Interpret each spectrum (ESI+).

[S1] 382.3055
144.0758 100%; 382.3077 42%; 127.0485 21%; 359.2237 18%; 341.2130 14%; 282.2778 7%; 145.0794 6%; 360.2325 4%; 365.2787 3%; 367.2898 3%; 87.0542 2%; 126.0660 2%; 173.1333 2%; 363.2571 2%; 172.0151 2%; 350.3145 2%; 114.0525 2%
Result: Best ion formula, uncertain: C21H40N3O3+. This scan alone may not settle the call. (p = 0.79). It comes off at 6.0 min.
Annotated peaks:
- 144.0758 C5H10N3O2+
- 282.2778 C18H36NO+
- 382.3077 C21H40N3O3+ (precursor)

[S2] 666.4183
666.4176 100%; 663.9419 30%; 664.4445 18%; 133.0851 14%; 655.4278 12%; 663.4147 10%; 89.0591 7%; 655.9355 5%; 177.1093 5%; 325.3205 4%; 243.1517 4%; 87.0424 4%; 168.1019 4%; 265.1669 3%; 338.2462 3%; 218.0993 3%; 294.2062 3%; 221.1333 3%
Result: By mass alone: 89.0591 C4H9O2+. Commonly read as 89.0591 (polyethylene glycol unit), though other structures fit. It comes off at 6.0 min.

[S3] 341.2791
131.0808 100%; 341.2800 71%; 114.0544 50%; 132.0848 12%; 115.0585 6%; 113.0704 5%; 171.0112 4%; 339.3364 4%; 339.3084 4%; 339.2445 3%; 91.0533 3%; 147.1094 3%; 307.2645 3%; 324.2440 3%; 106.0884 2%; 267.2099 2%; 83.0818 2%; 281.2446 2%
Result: Ion C19H37N2O3+, likely [M+H]+ of C19H36N2O3; structure open. This scan alone may not settle the call. (p = 0.75). It comes off at 6.0 min.
Annotated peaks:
- 113.0704 C5H9N2O+
- 114.0544 C5H8NO2+
- 131.0808 C5H11N2O2+
- 341.2800 C19H37N2O3+ (precursor)

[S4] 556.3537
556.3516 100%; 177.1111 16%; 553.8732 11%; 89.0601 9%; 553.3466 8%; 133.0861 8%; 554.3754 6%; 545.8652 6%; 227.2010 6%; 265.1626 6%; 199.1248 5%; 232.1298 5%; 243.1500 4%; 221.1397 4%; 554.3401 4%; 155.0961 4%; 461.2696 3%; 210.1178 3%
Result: By mass alone: 133.0861 C6H13O3+, 89.0601 C4H9O2+. Commonly read as 133.0861 (polyethylene glycol unit), 89.0601 (polyethylene glycol unit), though other structures fit. It comes off at 6.0 min.

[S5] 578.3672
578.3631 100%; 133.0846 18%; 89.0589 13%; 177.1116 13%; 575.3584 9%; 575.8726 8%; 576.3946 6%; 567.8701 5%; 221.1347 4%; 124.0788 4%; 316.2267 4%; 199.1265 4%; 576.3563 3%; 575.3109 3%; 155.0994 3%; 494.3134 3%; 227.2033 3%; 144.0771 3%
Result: By mass alone: 89.0589 C4H9O2+. Commonly read as 89.0589 (polyethylene glycol unit), though other structures fit. It comes off at 6.0 min.

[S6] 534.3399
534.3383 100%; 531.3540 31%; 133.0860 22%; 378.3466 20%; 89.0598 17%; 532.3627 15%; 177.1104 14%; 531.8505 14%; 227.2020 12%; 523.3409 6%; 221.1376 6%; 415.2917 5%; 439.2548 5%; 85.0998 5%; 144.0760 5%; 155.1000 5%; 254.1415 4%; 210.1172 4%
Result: By mass alone: 144.0760 C5H10N3O2+, 133.0860 C6H13O3+, 89.0598 C4H9O2+. Commonly read as 133.0860 (polyethylene glycol unit), 89.0598 (polyethylene glycol unit), though other structures fit. It comes off at 6.0 min.

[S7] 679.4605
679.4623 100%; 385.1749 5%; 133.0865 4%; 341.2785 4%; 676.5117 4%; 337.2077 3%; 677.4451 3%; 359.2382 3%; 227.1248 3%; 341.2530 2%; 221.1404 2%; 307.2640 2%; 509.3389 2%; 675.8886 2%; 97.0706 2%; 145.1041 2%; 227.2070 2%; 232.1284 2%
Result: Best ion formula, uncertain: C33H68NaO12+. This ion alone may not settle the call. It comes off at 6.0 min.

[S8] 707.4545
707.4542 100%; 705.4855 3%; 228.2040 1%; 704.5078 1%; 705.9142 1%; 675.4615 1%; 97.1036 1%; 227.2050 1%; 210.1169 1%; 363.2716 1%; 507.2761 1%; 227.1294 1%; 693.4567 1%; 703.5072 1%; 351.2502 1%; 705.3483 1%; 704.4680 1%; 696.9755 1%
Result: Best ion formula, uncertain: C34H68NaO13+. This scan alone may not settle the call. It comes off at 6.1 min.

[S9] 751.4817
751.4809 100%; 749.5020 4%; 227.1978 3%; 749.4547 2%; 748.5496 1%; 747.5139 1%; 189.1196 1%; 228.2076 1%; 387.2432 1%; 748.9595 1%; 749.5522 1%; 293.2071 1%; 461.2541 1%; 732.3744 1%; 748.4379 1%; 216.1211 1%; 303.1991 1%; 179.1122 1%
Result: Best ion formula, uncertain: C36H72NaO14+. This scan alone may not settle the call. It comes off at 6.1 min.

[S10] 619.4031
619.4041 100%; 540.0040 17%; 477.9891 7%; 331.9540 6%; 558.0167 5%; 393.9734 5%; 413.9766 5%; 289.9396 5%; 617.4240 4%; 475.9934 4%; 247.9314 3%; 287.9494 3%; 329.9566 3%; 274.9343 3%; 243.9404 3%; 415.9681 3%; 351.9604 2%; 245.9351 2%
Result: Best ion formula, uncertain: C30H60NaO11+. This scan alone may not settle the call. It comes off at 6.1 min.

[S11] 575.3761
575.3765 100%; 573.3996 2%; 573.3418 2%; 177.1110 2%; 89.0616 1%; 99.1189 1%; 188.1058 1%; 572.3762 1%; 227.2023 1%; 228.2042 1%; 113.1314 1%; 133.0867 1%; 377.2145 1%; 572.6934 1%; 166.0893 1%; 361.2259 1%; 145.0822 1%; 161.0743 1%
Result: Best ion formula, uncertain: C28H56NaO10+. This scan alone may not settle the call. It comes off at 6.1 min.

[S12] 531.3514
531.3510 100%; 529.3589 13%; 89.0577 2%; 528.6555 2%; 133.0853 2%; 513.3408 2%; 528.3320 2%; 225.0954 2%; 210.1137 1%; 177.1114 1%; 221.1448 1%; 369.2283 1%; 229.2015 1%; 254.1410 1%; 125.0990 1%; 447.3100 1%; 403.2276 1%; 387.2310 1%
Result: Best ion formula, uncertain: C26H52NaO9+. This ion alone may not settle the call. It comes off at 6.2 min.

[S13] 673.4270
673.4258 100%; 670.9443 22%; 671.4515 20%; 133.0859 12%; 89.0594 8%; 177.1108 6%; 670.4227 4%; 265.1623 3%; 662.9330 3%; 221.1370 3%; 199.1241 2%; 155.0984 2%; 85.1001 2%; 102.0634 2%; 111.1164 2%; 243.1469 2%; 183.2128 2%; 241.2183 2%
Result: By mass alone: 133.0859 C6H13O3+, 111.1164 C8H15+, 89.0594 C4H9O2+. Commonly read as 133.0859 (polyethylene glycol unit), 89.0594 (polyethylene glycol unit), though other structures fit. It comes off at 6.2 min.

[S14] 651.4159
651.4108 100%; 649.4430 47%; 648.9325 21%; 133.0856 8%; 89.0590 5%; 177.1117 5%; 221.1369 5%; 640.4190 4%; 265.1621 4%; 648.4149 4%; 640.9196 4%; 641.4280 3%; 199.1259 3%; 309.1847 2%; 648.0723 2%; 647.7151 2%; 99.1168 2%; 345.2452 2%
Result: By mass alone: 133.0856 C6H13O3+, 89.0590 C4H9O2+. Commonly read as 133.0856 (polyethylene glycol unit), though other structures fit. It comes off at 6.2 min.

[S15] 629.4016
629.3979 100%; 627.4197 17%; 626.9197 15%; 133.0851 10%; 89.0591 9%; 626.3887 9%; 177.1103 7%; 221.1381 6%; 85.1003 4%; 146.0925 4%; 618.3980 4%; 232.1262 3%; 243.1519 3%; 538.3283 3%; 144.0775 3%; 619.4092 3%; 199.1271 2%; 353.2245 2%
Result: By mass alone: 89.0591 C4H9O2+. Commonly read as 89.0591 (polyethylene glycol unit), though other structures fit. It comes off at 6.2 min.
